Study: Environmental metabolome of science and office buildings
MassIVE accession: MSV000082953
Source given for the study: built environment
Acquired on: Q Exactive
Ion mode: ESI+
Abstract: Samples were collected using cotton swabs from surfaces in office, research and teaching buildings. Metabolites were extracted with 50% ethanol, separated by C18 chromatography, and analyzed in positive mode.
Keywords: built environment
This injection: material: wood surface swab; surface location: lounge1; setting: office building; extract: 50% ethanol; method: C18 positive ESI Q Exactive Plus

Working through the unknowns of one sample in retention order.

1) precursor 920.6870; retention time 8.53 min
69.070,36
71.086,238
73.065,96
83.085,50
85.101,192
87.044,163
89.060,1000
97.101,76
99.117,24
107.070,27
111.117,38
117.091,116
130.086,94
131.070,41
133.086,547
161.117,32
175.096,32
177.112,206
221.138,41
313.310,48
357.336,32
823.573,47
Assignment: [M+NH4]+ of C46H94O16; a weak lead is CCCCCCCCCCCCCCCCOCCOCCOCCOCCOCCOCCOCCOCCOCCOCCOCCOCCOCCOCCOCCO or something close to it. Class: Organooxygen compounds.
Candidates for C46H94O16 [M+NH4]+, with the chance of each: 37% CCCCCCCCCCCCCCCCOCCOCCOCCOCCOCCOCCOCCOCCOCCOCCOCCOCCOCCOCCOCCO; 63% none of these
Fragment ions: 313.310 = C20H41O2+; 221.138 = C10H21O5+; 177.112 = C8H17O4+; 133.086 = C6H13O3+; 131.070 = C6H11O3+; 117.091 = C6H13O2+; 97.101 = C7H13+; 89.060 = C4H9O2+; 87.044 = C4H7O2+; 85.101 = C6H13+; 83.085 = C6H11+; 73.065 = C4H9O+; 71.086 = C5H11+

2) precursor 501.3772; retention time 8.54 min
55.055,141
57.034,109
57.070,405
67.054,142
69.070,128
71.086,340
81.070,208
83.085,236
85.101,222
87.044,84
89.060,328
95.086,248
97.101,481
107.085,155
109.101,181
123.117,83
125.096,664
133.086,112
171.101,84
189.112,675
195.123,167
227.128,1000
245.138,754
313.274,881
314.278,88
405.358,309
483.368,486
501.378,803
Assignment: Best ion formula, uncertain: C28H53O7+.
Fragment ions: 501.378 = C28H53O7+ precursor; 483.368 = C28H51O6+ loss of H2O; 405.358 = C23H49O5+ loss of C5H4O2; 313.274 = C19H37O3+; 245.138 = C12H21O5+; 227.128 = C12H19O4+; 195.123 = C8H19O5+; 189.112 = C9H17O4+; 171.101 = C9H15O3+; 125.096 = C8H13O+; 123.117 = C9H15+; 109.101 = C8H13+; 107.085 = C8H11+; 97.101 = C7H13+; 95.086 = C7H11+; 87.044 = C4H7O2+; 85.101 = C6H13+; 83.085 = C6H11+; 81.070 = C6H9+; 71.086 = C5H11+; 69.070 = C5H9+; 67.054 = C5H7+; 57.070 = C4H9+; 57.034 = C3H5O+; 55.055 = C4H7+

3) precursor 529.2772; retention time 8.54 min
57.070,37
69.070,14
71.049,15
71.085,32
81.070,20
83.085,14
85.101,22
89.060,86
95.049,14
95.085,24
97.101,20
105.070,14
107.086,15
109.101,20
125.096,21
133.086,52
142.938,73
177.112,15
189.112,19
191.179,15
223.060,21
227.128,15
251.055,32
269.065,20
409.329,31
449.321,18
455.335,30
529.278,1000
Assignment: Best ion formula, uncertain: C28H42NaO8+.
Fragment ions: 529.278 = C28H42NaO8+ precursor; 269.065 = C12H13O7+; 251.055 = C12H11O6+; 227.128 = C12H19O4+; 223.060 = C11H11O5+; 191.179 = C14H23+; 189.112 = C9H17O4+; 125.096 = C8H13O+; 109.101 = C8H13+; 107.086 = C8H11+; 105.070 = C8H9+; 97.101 = C7H13+; 95.085 = C7H11+; 95.049 = C6H7O+; 85.101 = C6H13+; 83.085 = C6H11+; 81.070 = C6H9+; 71.085 = C5H11+; 71.049 = C4H7O+; 69.070 = C5H9+; 57.070 = C4H9+

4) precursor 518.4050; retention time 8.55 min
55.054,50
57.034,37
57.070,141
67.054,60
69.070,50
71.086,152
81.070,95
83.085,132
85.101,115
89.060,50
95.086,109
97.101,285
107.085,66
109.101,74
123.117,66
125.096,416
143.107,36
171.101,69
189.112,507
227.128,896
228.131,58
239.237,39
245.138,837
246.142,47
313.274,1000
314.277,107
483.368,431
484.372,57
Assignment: Best ion formula, uncertain: C28H56NO7+.
Fragment ions: 483.368 = C28H51O6+ loss of H2O + NH3; 313.274 = C19H37O3+; 245.138 = C12H21O5+; 227.128 = C12H19O4+; 189.112 = C9H17O4+; 171.101 = C9H15O3+; 125.096 = C8H13O+; 123.117 = C9H15+; 109.101 = C8H13+; 107.085 = C8H11+; 97.101 = C7H13+; 95.086 = C7H11+; 85.101 = C6H13+; 83.085 = C6H11+; 81.070 = C6H9+; 71.086 = C5H11+; 69.070 = C5H9+; 67.054 = C5H7+; 57.070 = C4H9+; 55.054 = C4H7+

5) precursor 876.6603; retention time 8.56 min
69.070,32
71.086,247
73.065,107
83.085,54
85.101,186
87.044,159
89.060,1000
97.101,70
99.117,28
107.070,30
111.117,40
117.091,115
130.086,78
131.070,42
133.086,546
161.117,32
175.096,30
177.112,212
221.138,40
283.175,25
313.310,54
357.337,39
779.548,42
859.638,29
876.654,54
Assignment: [M+NH4]+ of C44H90O15; a weak lead is CCCCCCCCCCCCCCCCOCCOCCOCCOCCOCCOCCOCCOCCOCCOCCOCCOCCOCCOCCO or something close to it. Class: Organooxygen compounds.
Candidates for C44H90O15 [M+NH4]+, with the chance of each: 43% CCCCCCCCCCCCCCCCOCCOCCOCCOCCOCCOCCOCCOCCOCCOCCOCCOCCOCCOCCO; 57% none of these
Fragment ions: 876.654 = C44H94NO15+ precursor; 313.310 = C20H41O2+; 177.112 = C8H17O4+; 133.086 = C6H13O3+; 131.070 = C6H11O3+; 117.091 = C6H13O2+; 97.101 = C7H13+; 89.060 = C4H9O2+; 87.044 = C4H7O2+; 85.101 = C6H13+; 83.085 = C6H11+; 73.065 = C4H9O+; 71.086 = C5H11+

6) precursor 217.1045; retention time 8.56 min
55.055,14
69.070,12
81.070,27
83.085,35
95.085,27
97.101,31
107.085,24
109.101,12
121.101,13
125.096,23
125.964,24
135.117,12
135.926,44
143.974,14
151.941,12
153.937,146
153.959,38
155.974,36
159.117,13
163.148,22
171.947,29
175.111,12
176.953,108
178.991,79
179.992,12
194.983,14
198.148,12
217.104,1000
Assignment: Best ion formula, uncertain: C8H18NaO5+. This scan alone may not settle the call.

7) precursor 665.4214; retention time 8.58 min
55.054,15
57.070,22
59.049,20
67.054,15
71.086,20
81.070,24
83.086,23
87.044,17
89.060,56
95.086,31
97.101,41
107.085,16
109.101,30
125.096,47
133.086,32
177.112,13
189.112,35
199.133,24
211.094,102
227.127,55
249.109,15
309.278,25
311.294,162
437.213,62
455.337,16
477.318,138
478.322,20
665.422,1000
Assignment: Best ion formula, uncertain: C35H62NaO10+.
Fragment ions: 665.422 = C35H62NaO10+ precursor; 477.318 = C26H46NaO6+; 455.337 = C26H47O6+; 437.213 = C21H34NaO8+; 311.294 = C20H39O2+; 309.278 = C20H37O2+; 249.109 = C12H18NaO4+; 227.127 = C12H19O4+; 211.094 = C9H16NaO4+; 199.133 = C11H19O3+; 189.112 = C9H17O4+; 125.096 = C8H13O+; 109.101 = C8H13+; 107.085 = C8H11+; 97.101 = C7H13+; 95.086 = C7H11+; 87.044 = C4H7O2+; 83.086 = C6H11+; 81.070 = C6H9+; 71.086 = C5H11+; 67.054 = C5H7+; 59.049 = C3H7O+; 57.070 = C4H9+; 55.054 = C4H7+

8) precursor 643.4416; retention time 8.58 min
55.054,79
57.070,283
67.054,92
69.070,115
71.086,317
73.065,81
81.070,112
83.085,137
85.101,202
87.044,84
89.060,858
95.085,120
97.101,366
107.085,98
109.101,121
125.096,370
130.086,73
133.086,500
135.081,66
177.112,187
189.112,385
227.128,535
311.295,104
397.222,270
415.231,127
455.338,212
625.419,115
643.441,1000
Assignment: Best ion formula, uncertain: C35H63O10+.
Fragment ions: 643.441 = C35H63O10+ precursor; 415.231 = C21H35O8+; 397.222 = C21H33O7+; 311.295 = C20H39O2+; 227.128 = C12H19O4+; 189.112 = C9H17O4+; 135.081 = C9H11O+; 125.096 = C8H13O+; 109.101 = C8H13+; 107.085 = C8H11+; 97.101 = C7H13+; 95.085 = C7H11+; 87.044 = C4H7O2+; 85.101 = C6H13+; 83.085 = C6H11+; 81.070 = C6H9+; 73.065 = C4H9O+; 71.086 = C5H11+; 69.070 = C5H9+; 67.054 = C5H7+; 57.070 = C4H9+; 55.054 = C4H7+

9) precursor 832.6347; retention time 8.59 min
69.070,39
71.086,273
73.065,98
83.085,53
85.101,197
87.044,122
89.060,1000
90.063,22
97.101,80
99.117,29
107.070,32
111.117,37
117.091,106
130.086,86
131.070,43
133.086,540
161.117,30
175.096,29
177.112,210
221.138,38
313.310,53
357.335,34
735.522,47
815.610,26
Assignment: [M+NH4]+ of C42H86O14; a weak lead is CCCCCCCCCCCCCCCCOCCOCCOCCOCCOCCOCCOCCOCCOCCOCCOCCOCCOCCO or something close to it. Class: Organooxygen compounds.
Candidates for C42H86O14 [M+NH4]+, with the chance of each: 56% CCCCCCCCCCCCCCCCOCCOCCOCCOCCOCCOCCOCCOCCOCCOCCOCCOCCOCCO; 44% none of these
Fragment ions: 313.310 = C20H41O2+; 177.112 = C8H17O4+; 133.086 = C6H13O3+; 131.070 = C6H11O3+; 117.091 = C6H13O2+; 97.101 = C7H13+; 89.060 = C4H9O2+; 87.044 = C4H7O2+; 85.101 = C6H13+; 83.085 = C6H11+; 73.065 = C4H9O+; 71.086 = C5H11+

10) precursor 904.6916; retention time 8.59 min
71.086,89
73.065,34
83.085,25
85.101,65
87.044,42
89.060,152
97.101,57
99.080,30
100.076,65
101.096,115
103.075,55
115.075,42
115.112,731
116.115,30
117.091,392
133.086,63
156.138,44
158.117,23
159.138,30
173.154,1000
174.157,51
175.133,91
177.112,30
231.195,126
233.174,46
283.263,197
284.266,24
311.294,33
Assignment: Best ion formula, uncertain: C46H98NO15+.
Candidates for C46H94O15 [M+NH4]+, with the chance of each: 43% CCCCOCC(C)OCC(C)OCC(C)OCC(C)OCC(C)OCC(C)OCC(C)OCC(C)OCC(C)OCC(C)OCC(C)OCC(C)OCC(C)OCC(C)O; 9% CCCCOC(C)COC(C)COC(C)COC(C)COC(C)COC(C)COC(C)COC(C)COC(C)COC(C)COC(C)COC(C)COC(C)COC(C)CO; 48% none of these
Fragment ions: 283.263 = C18H35O2+; 233.174 = C12H25O4+; 231.195 = C13H27O3+; 175.133 = C9H19O3+; 173.154 = C10H21O2+; 156.138 = C9H18NO+; 133.086 = C6H13O3+; 117.091 = C6H13O2+; 115.112 = C7H15O+; 115.075 = C6H11O2+; 103.075 = C5H11O2+; 101.096 = C6H13O+; 97.101 = C7H13+; 89.060 = C4H9O2+; 87.044 = C4H7O2+; 85.101 = C6H13+; 71.086 = C5H11+

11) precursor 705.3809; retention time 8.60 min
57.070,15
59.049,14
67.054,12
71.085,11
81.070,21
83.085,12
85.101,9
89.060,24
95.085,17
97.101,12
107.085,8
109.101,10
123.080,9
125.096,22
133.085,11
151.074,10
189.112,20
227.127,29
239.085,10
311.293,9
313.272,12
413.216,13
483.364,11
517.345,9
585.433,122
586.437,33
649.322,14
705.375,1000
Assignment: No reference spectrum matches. No confident formula. Low-mass fragments fit 133.085 C6H13O3+, 125.096 C8H13O+, 109.101 C8H13+, 107.085 C8H11+, 97.101 C7H13+, 95.085 C7H11+, 89.060 C4H9O2+, 85.101 C6H13+, 83.085 C6H11+, 81.070 C6H9+, 71.085 C5H11+, 67.054 C5H7+, 59.049 C3H7O+, 57.070 C4H9+. Often a marker: 89.060 (polyethylene glycol unit); isomers are possible.

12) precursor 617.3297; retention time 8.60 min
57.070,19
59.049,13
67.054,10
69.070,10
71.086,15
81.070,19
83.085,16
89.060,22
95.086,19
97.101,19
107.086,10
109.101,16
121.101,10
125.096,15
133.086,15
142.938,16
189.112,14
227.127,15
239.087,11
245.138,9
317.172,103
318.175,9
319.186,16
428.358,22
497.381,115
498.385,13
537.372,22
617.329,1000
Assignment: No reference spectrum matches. No confident formula. Precursor loses SO3 to 537.372. Low-mass fragments fit 133.086 C6H13O3+, 125.096 C8H13O+, 121.101 C9H13+, 109.101 C8H13+, 107.086 C8H11+, 97.101 C7H13+, 95.086 C7H11+, 89.060 C4H9O2+, 83.085 C6H11+, 81.070 C6H9+, 71.086 C5H11+, 69.070 C5H9+, 67.054 C5H7+, 59.049 C3H7O+, 57.070 C4H9+. Often a marker: 89.060 (polyethylene glycol unit); isomers are possible.

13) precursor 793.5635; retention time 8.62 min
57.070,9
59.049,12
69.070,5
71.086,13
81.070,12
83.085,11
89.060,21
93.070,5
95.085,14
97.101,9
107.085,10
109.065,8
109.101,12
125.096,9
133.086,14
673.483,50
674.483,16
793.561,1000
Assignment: Ion C40H82NaO13+, likely [M+Na]+ of C40H82O13; structure open. Class: Organooxygen compounds. This ion alone may not settle the call.
Fragment ions: 793.561 = C40H82NaO13+ precursor; 133.086 = C6H13O3+; 125.096 = C8H13O+; 109.101 = C8H13+; 109.065 = C7H9O+; 107.085 = C8H11+; 97.101 = C7H13+; 95.085 = C7H11+; 93.070 = C7H9+; 89.060 = C4H9O2+; 83.085 = C6H11+; 81.070 = C6H9+; 71.086 = C5H11+; 69.070 = C5H9+; 59.049 = C3H7O+; 57.070 = C4H9+

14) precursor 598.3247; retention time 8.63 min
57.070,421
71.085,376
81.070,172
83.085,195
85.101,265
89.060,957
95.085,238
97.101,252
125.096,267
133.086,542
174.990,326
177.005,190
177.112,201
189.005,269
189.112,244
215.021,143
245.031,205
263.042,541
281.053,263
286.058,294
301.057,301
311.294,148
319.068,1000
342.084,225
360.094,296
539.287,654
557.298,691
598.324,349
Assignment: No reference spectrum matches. Candidate ion formulas, none certain: C27H52NO11S+, score 0.26. Low-mass fragments fit 133.086 C6H13O3+, 125.096 C8H13O+, 97.101 C7H13+, 95.085 C7H11+, 89.060 C4H9O2+, 85.101 C6H13+, 83.085 C6H11+, 81.070 C6H9+, 71.085 C5H11+, 57.070 C4H9+. Often a marker: 133.086 (polyethylene glycol unit), 89.060 (polyethylene glycol unit); isomers are possible.

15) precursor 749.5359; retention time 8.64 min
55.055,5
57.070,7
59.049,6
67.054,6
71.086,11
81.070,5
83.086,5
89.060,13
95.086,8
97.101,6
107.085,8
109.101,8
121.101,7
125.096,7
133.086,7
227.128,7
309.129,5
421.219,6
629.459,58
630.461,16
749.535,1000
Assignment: [M+Na]+ of C38H78O12; a weak lead is CCCCCCCCCCCCCCCCOCCOCCOCCOCCOCCOCCOCCOCCOCCOCCOCCO or something close to it. This ion alone may not settle the call.
Fragment ions: 749.535 = C38H78NaO12+ precursor; 629.459 = C33H66NaO9+; 227.128 = C12H19O4+; 133.086 = C6H13O3+; 125.096 = C8H13O+; 121.101 = C9H13+; 109.101 = C8H13+; 107.085 = C8H11+; 97.101 = C7H13+; 95.086 = C7H11+; 89.060 = C4H9O2+; 83.086 = C6H11+; 81.070 = C6H9+; 71.086 = C5H11+; 67.054 = C5H7+; 59.049 = C3H7O+; 57.070 = C4H9+; 55.055 = C4H7+
